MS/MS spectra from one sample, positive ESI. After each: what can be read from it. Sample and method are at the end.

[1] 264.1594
262.231 / 43
249.113 / 41
248.114 / 48
243.098 / 43
234.136 / 46
233.085 / 60
229.157 / 79
218.137 / 93
218.068 / 46
212.120 / 53
187.091 / 74
181.041 / 81
175.025 / 89
167.083 / 96
167.064 / 77
166.086 / 999 (C9H12NO2+ loss of C6H10O)
136.074 / 60
134.009 / 43
131.074 / 50
131.051 / 57
121.081 / 127
120.080 / 668 (C8H10N+)
110.062 / 65
107.084 / 60
99.079 / 103
Call: C15H22NO3+; most likely C15H21NO3 as [M+H]+. No structure assigned. A better scan would help confirm this. Estimated probability 0.87. tR 269 s.

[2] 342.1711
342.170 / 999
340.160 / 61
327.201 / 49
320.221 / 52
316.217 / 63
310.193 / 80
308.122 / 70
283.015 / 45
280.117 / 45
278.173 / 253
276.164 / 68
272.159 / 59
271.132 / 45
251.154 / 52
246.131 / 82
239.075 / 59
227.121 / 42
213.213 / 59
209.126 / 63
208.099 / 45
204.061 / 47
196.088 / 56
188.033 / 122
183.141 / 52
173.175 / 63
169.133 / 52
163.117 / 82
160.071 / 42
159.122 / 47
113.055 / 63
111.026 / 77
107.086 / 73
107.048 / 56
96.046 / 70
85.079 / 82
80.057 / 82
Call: Ion formula C15H29NNaO4S+; adduct and structure open. This ion alone may not settle the call. tR 271 s.

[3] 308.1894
308.186 / 121 (precursor)
306.158 / 24
291.244 / 13
289.156 / 14
265.057 / 13
263.075 / 23
258.115 / 18
245.069 / 22
243.989 / 13
237.151 / 18
191.121 / 18
188.965 / 16
186.128 / 19
184.176 / 22
183.174 / 195 (C12H23O+)
172.116 / 18
171.078 / 13
165.167 / 28
152.084 / 16
144.041 / 15
138.094 / 15
137.059 / 14
128.018 / 46
127.026 / 74
127.008 / 14
126.021 / 999 (C2H8NO3S+)
123.117 / 17
123.092 / 19
112.069 / 13
109.104 / 21
97.099 / 13
95.089 / 17
84.042 / 14
81.067 / 13
80.057 / 13
78.056 / 13
Call: Best ion formula, uncertain: C14H30NO4S+. Likely class: Fatty Acyls. Estimated probability 0.75. tR 277 s.

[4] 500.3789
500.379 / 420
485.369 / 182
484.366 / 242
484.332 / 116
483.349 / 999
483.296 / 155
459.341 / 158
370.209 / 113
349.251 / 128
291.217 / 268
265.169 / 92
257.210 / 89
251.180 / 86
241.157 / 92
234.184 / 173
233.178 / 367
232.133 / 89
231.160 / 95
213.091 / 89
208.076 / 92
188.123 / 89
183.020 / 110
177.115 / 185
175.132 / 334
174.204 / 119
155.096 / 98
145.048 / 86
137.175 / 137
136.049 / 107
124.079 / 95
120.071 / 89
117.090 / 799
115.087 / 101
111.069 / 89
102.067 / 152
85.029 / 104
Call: Best ion formula, uncertain: C24H54NO9+. tR 273 s.

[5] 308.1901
308.188 / 188 (precursor)
306.173 / 26
301.164 / 14
286.720 / 15
259.172 / 11
238.162 / 11
229.157 / 11
220.004 / 15
191.109 / 12
190.053 / 10
184.181 / 40
184.152 / 12
183.175 / 182 (C12H23O+)
170.018 / 11
165.164 / 23
165.101 / 17
159.120 / 11
155.139 / 12
148.019 / 11
144.029 / 20
128.017 / 13
127.023 / 41
126.021 / 999 (C2H8NO3S+)
125.990 / 13
124.119 / 14
124.090 / 14
113.127 / 12
110.106 / 11
109.100 / 19
97.101 / 11
96.089 / 12
95.082 / 36
85.102 / 14
83.085 / 22
Call: Best ion formula, uncertain: C14H30NO4S+. Likely class: Fatty Acyls. Estimated probability 0.75. tR 279 s.

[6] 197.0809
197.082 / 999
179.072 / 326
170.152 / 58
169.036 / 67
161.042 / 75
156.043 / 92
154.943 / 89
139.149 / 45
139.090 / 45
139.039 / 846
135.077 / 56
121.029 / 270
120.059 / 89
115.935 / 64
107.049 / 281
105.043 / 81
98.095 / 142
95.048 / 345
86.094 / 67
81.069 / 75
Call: Small ions: 139.039 C7H7O3+, 107.049 C7H7O+. tR 280 s.

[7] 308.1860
308.190 / 111
306.097 / 12
305.151 / 13
294.153 / 18
267.151 / 14
263.131 / 28
262.181 / 50
262.037 / 15
261.012 / 19
242.168 / 12
221.981 / 17
220.988 / 17
219.991 / 26
210.152 / 17
203.028 / 18
196.158 / 13
183.084 / 140
182.081 / 999 (C9H12NO3+)
179.117 / 14
175.030 / 13
166.054 / 12
165.055 / 257 (C9H9O3+)
147.043 / 36
137.079 / 94
136.075 / 504
136.052 / 23
133.103 / 12
127.113 / 78
125.060 / 12
123.040 / 25
119.047 / 55
116.016 / 11
100.077 / 13
99.988 / 11
97.073 / 11
83.058 / 13
Call: Best ion formula, uncertain: C17H26NO4+. This ion alone may not settle the call. Estimated probability 0.66. tR 267 s.

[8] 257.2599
257.259 / 999 (precursor)
251.033 / 25
241.237 / 24
240.236 / 192
240.122 / 21
239.159 / 63
228.082 / 29
224.178 / 34
212.202 / 30
212.108 / 44
210.182 / 22
194.094 / 26
191.022 / 47
187.124 / 37
184.164 / 21
180.145 / 29
162.075 / 21
159.159 / 27
155.141 / 67
133.083 / 47
125.101 / 35
114.127 / 43 (C7H16N+)
103.121 / 33
86.096 / 484 (C5H12N+)
81.067 / 39
Call: C15H33N2O+; most likely C15H32N2O as [M+H]+. No structure assigned. A better scan would help confirm this. Estimated probability 0.76. tR 272 s.

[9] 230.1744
214.153 / 21
213.112 / 18
212.164 / 18
207.052 / 19
201.986 / 23
195.144 / 23
188.993 / 31
184.169 / 39
183.120 / 16
171.034 / 23
169.116 / 25
167.108 / 19
164.070 / 24
152.978 / 30
151.028 / 23
144.043 / 45
127.111 / 224 (C8H15O+)
109.100 / 47 (C8H13+)
105.071 / 59
104.069 / 999 (C4H10NO2+)
103.912 / 26
86.003 / 20
83.062 / 46
79.055 / 26
Call: Best ion formula, uncertain: C12H24NO3+. A better scan would help confirm this. Estimated probability 0.54. tR 272 s.
Chance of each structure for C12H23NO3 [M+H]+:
2-acetamidodecanoic acid, CCCCCCCCC(NC(C)=O)C(=O)O (0.33)
not listed (0.67)

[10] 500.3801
500.375 / 207 (precursor)
483.351 / 185 (C24H51O9+ loss of NH3)
429.732 / 78
407.322 / 78
403.120 / 89
387.185 / 74
328.823 / 76
319.163 / 94
304.145 / 114
291.229 / 74
283.137 / 89
251.811 / 91
245.097 / 74
231.772 / 96
211.040 / 89
210.089 / 105 (C11H14O4+•)
203.100 / 78
199.095 / 76
177.112 / 326 (C8H17O4+)
175.132 / 254 (C9H19O3+)
173.106 / 105
168.085 / 78
166.092 / 134
146.094 / 433
145.048 / 118 (C6H9O4+)
144.057 / 74
134.089 / 78
133.084 / 580
124.077 / 223
119.086 / 71 (C9H11+)
117.090 / 297 (C6H13O2+)
115.069 / 78
111.072 / 78
102.068 / 161
89.059 / 999 (C4H9O2+)
80.053 / 76
Call: [M+NH4]+ of C24H50O9; probably PPG (8), CC(O)COC(C)COC(C)COC(C)COC(C)COC(C)COC(C)COC(C)CO or a near isomer. Likely class: Organooxygen compounds. A better scan would help confirm this. Estimated probability 0.84. tR 272 s.
Chance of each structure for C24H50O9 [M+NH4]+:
PPG (8), CC(O)COC(C)COC(C)COC(C)COC(C)COC(C)COC(C)COC(C)CO (0.37)
CC(O)COC(C)COC(C)COC(C)COCC(C)OCC(C)OCC(C)OCC(C)O (0.06)
OCCCOCCCOCCCOCCCOCCCOCCCOCCCOCCCO (0.03)
not listed (0.54)

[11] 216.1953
216.195 / 999 (precursor)
198.184 / 200 (C12H24NO+ loss of H2O)
198.127 / 33
198.106 / 26
193.033 / 25
182.118 / 32
179.074 / 49
174.185 / 614 (C10H24NO+ loss of C2H2O)
163.153 / 36
162.013 / 30
156.176 / 175
151.937 / 30
151.150 / 88
149.066 / 33
148.016 / 70
136.031 / 53
131.071 / 41
129.057 / 38
128.113 / 34
117.973 / 27
109.098 / 30
102.970 / 42
97.064 / 32 (C6H9O+)
96.085 / 27
87.045 / 103 (C4H7O2+)
Call: C12H26NO2+; most likely C12H25NO2 as [M+H]+. No structure assigned. A better scan would help confirm this. Estimated probability 0.91. tR 279 s.
Chance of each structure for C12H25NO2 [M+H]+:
CC(=O)NCCCCCCCCCCO (in silico) (0.13)
CCCCCCCCN(CCO)C(C)=O (in silico) (0.04)
not listed (0.83)

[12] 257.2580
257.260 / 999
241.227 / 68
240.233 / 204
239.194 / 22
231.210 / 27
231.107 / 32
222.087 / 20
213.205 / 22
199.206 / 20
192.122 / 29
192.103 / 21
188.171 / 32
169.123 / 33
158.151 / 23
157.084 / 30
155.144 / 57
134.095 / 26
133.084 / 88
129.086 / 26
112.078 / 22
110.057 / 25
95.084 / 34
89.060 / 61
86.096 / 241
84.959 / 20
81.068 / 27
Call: Small ions: 86.096 C5H12N+. tR 272 s.

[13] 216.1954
216.195 / 999 (precursor)
199.188 / 36
199.139 / 33
198.182 / 75
183.063 / 65
181.121 / 40
179.140 / 81
179.117 / 50
179.069 / 103
176.976 / 40
176.935 / 27
175.189 / 176
174.185 / 759 (C10H24NO+ loss of C2H2O)
174.056 / 46
174.011 / 61
169.039 / 40
156.177 / 209
156.153 / 33
154.079 / 55
151.148 / 113 (C11H19+ loss of CH7NO2)
145.133 / 33
142.118 / 85
134.957 / 51
131.946 / 45
121.031 / 61
115.035 / 41
95.084 / 141
88.949 / 58
81.071 / 76
Call: C12H26NO2+; most likely C12H25NO2 as [M+H]+. No structure assigned. Likely class: Carboxylic acids and derivatives. Estimated probability 0.79. tR 280 s.
Chance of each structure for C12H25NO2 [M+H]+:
CC(=O)NCCCCCCCCCCO (in silico) (0.11)
not listed (0.89)

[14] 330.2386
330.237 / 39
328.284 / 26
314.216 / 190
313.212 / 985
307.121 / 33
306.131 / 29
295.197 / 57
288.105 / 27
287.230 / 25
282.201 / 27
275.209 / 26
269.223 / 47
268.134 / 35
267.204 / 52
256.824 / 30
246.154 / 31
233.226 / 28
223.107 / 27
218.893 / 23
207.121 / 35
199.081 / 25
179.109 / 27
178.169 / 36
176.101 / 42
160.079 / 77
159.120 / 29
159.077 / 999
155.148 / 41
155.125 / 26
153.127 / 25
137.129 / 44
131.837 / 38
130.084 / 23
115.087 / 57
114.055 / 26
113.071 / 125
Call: Precursor loses NH3 to 313.212. Small ions: 113.071 C5H9N2O+. tR 268 s.

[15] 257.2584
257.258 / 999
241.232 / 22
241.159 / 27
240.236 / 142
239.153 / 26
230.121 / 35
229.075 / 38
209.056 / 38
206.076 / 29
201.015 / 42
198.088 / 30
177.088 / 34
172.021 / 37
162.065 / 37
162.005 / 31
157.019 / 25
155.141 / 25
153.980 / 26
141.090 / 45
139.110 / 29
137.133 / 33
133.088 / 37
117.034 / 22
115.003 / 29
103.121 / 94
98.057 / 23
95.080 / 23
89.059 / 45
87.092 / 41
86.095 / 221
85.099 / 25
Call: C15H33N2O+; most likely C15H32N2O as [M+H]+. No structure assigned. tR 274 s.

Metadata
Source: Homo sapiens
MS platform: maXis
Study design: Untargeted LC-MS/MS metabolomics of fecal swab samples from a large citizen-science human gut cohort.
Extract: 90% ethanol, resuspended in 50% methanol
Clinical group: unhealthy (not otherwise specified)
Material: feces
Data set: AmericanGut3K dataset
Repository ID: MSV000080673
